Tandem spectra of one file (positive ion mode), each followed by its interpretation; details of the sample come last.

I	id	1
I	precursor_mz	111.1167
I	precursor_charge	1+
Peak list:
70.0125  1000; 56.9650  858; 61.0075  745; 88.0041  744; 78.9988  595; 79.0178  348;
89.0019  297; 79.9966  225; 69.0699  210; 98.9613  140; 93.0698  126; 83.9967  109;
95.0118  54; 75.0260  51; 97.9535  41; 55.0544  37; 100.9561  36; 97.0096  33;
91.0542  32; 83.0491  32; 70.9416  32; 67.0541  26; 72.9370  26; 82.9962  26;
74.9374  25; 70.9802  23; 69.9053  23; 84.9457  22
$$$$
Tentative composition C8H15+. May be an in-source fragment. Some main peaks are unassigned, so the spectrum may be mixed. It comes off at 7.5 min.

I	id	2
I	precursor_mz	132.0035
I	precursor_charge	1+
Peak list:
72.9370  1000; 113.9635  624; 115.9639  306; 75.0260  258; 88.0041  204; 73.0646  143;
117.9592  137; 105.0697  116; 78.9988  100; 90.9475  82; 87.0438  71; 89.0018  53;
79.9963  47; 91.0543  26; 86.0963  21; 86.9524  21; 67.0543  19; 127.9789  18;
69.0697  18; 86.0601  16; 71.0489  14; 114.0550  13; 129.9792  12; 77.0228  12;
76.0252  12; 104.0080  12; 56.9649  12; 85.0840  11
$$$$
No annotation. It comes off at 7.6 min.

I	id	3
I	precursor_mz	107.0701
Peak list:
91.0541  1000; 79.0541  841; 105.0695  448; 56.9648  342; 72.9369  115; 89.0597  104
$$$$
Ion formula C4H11O3+; adduct and structure open. Some main peaks are unassigned, so the spectrum may be mixed. It comes off at 7.6 min.

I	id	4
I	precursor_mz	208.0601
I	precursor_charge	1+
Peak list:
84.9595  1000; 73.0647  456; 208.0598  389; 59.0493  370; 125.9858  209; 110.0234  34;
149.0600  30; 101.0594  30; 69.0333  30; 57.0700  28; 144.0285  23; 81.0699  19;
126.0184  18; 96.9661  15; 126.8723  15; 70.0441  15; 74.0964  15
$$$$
Tentative composition C10H10NO4+. This spectrum alone may not be enough to confirm it. It comes off at 7.6 min.

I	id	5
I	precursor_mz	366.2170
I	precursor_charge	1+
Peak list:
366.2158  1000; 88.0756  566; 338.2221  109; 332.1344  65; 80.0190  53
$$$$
Ion C22H28N3O2+, likely [M+H]+ of C22H27N3O2; structure open. It comes off at 7.6 min.
Fragment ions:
  366.2158 = C22H28N3O2+ precursor
  338.2221 = C21H28N3O+
  88.0756 = C4H10NO+

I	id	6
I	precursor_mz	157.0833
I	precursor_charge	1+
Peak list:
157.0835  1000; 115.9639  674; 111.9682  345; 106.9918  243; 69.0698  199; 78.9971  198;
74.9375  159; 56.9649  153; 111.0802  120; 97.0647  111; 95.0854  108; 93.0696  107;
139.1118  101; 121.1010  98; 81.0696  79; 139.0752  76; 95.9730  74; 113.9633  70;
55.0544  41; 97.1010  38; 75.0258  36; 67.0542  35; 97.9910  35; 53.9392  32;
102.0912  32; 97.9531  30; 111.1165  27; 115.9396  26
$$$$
Tentative composition C6H14NaO3+. A better scan would help confirm this. Some main peaks are unassigned, so the spectrum may be mixed. It comes off at 7.6 min.

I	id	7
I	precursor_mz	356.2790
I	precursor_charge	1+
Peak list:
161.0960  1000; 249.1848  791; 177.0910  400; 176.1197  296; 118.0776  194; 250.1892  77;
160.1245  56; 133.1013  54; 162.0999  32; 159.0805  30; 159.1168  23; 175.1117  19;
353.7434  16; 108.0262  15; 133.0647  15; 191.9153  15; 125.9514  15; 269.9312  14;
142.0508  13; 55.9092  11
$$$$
Tentatively 1,4-bis(2-tert-butylperoxypropan-2-yl)benzene, CC(C)(C)OOC(C)(C)c1ccc(C(C)(C)OOC(C)(C)C)cc1 (C20H34O4, [M+NH4]+). It comes off at 7.6 min.
Fragment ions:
  177.0910 = C11H13O2+
  176.1197 = C12H16O+•
  161.0960 = C11H13O+
  133.1013 = C10H13+
  118.0776 = C9H10+•
Structure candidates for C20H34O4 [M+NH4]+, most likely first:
  0.57 1,4-bis(2-tert-butylperoxypropan-2-yl)benzene, CC(C)(C)OOC(C)(C)c1ccc(C(C)(C)OOC(C)(C)C)cc1
  0.43 not listed

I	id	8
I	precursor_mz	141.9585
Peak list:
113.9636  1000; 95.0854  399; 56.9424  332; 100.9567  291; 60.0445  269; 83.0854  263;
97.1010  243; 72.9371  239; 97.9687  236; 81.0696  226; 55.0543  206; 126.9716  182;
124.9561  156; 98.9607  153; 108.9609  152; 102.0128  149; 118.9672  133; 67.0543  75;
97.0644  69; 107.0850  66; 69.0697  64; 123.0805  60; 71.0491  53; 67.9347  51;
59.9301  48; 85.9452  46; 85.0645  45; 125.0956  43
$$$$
Probably not a sample metabolite as such: iron adduct ion, FeC3H4NO2+. It comes off at 7.6 min.

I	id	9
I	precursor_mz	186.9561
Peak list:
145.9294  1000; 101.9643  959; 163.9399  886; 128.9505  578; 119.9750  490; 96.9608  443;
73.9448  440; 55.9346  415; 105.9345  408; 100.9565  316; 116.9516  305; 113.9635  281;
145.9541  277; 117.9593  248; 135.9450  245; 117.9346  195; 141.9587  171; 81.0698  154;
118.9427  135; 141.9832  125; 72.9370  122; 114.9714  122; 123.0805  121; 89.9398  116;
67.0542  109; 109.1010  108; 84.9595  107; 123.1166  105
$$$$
Reads as inorganic or metal-containing ion. It comes off at 7.6 min.

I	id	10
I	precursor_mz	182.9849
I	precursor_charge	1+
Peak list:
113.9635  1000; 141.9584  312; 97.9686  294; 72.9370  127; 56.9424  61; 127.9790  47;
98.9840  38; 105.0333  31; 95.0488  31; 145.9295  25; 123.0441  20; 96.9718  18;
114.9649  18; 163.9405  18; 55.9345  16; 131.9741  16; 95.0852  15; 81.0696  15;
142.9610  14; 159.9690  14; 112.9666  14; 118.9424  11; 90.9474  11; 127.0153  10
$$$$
Reads as inorganic or metal-containing ion. It comes off at 7.6 min.

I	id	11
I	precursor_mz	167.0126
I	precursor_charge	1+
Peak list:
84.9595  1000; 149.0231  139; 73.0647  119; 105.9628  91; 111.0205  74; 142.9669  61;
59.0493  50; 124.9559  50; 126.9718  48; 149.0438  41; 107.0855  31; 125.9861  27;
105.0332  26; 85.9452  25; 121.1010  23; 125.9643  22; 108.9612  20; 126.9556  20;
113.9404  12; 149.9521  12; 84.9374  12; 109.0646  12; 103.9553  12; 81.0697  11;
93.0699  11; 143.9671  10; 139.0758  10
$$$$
Low-mass fragments fit 59.0493 C3H7O+. It comes off at 7.6 min.

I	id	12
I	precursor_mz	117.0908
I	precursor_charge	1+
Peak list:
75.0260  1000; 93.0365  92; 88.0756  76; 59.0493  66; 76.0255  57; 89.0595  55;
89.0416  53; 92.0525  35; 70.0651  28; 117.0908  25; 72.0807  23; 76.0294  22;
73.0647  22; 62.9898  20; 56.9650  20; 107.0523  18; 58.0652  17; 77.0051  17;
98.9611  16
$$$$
Tentative composition C6H13O2+. A better scan would help confirm this. Some main peaks are unassigned, so the spectrum may be mixed. It comes off at 7.6 min.

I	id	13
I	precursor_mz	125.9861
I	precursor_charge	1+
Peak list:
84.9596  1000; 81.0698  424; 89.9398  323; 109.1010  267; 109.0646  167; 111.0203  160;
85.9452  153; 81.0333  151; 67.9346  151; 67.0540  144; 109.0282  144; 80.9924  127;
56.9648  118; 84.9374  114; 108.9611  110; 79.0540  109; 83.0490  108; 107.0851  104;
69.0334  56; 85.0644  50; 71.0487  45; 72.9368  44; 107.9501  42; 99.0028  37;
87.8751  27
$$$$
No annotation. It comes off at 7.6 min.

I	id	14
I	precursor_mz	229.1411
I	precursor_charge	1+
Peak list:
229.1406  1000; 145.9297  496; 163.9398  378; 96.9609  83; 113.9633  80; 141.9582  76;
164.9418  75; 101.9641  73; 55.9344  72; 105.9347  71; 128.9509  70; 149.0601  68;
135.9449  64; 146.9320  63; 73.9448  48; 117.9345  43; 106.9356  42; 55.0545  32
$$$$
Ion formula C10H22NaO4+; adduct and structure open. Another ion of the same compound would help confirm this. It comes off at 7.6 min.

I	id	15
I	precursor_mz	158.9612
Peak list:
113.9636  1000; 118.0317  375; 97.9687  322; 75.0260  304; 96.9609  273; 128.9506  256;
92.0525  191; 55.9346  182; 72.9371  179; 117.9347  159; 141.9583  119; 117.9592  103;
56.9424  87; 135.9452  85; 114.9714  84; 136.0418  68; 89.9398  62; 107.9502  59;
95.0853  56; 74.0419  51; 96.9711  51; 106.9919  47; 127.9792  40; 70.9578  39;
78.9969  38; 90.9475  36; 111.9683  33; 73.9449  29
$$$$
Reads as inorganic or metal-containing ion. It comes off at 7.6 min.

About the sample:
Organisms in the study include: Aspergillaceae sp., Meruliaceae sp.
MS platform: Q Exactive Plus
Extract: ethanol swab extract
Material: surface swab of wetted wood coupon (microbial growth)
Method: reverse phase LC-MS/MS, Q Exactive Plus
Dataset: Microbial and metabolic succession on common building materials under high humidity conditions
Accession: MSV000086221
